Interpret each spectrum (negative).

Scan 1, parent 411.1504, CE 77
{211.070, 100} = C7H12N2NaO4-
{411.150, 20} = C15H24N4NaO8- (precursor)
{181.060, 3}
{367.161, 3}
{163.050, 3}
{323.170, 2}
Call: Likely alanyl-gamma-glutamyl-meso-diaminopimelic acid, CC(N)C(=O)NC(CCC(=O)NC(CCCC(N)C(=O)O)C(=O)O)C(=O)O or a close isomer (C15H26N4O8, [M+Na-2H]-). Another ion of the same compound would help confirm this. Eluted at 14.0 min.

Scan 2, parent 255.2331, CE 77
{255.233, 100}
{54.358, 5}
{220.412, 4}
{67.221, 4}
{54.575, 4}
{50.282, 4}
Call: The ion is C16H31O2-. This scan alone may not settle the call. Eluted at 14.0 min.

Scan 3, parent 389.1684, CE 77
{189.088, 100} = C7H13N2O4-
{128.072, 21} = C6H10NO2-
{128.035, 21} = C5H6NO3-
{389.169, 18} = C15H25N4O8- (precursor)
{371.158, 16} = C15H23N4O7- (loss of H2O)
{199.073, 16} = C8H11N2O4- (loss of C7H14N2O4)
{88.040, 10} = C3H6NO2-
{171.078, 10} = C7H11N2O3-
{145.098, 8} = C6H13N2O2-
{127.088, 5} = C6H11N2O-
{155.083, 4} = C7H11N2O2-
{327.168, 4} = C14H23N4O5- (loss of CH2O3)
{282.110, 4} = C12H16N3O5- (loss of C3H9NO3)
{126.056, 4}
{200.104, 4}
{172.061, 3}
{238.119, 3}
{87.057, 3}
{127.051, 3}
{300.120, 3}
{111.045, 3}
{256.131, 2}
Call: Likely alanyl-gamma-glutamyl-meso-diaminopimelic acid, CC(N)C(=O)NC(CCC(=O)NC(CCCC(N)C(=O)O)C(=O)O)C(=O)O or a close isomer (C15H26N4O8, [M-H]-). Eluted at 14.0 min.
Candidates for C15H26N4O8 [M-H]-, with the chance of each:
- alanyl-gamma-glutamyl-meso-diaminopimelic acid, CC(N)C(=O)NC(CCC(=O)NC(CCCC(N)C(=O)O)C(=O)O)C(=O)O, p=0.74
- CC(N)C(=O)NC(CCC(=O)O)C(=O)NC(CCCC(N)C(=O)O)C(=O)O, p=0.05
- not listed, p=0.21

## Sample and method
Sample origin: Escherichia coli
MS platform: Thermo Orbitrap Exploris 240
This injection: strain: clinical isolate; dose: 4x MIC; material: bacterial cell pellet; time: 0 h
Project: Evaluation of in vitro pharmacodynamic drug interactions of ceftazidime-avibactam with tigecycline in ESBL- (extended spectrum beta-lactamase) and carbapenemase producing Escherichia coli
